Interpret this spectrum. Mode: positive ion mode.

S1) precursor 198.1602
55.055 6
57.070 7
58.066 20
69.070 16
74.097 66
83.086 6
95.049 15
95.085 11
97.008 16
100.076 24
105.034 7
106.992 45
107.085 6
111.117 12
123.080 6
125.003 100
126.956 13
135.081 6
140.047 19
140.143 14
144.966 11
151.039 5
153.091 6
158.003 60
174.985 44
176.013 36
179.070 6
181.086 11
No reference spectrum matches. No formula scored well. Low-mass fragments fit 140.143 C9H18N+, 111.117 C8H15+, 107.085 C8H11+, 95.085 C7H11+, 83.086 C6H11+, 74.097 C4H12N+, 69.070 C5H9+, 58.066 C3H8N+, 57.070 C4H9+, 55.055 C4H7+. Eluted at 1.7 min.

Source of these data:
Instrument: Q Exactive
Method: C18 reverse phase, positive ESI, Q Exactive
Run type: blank
Accession: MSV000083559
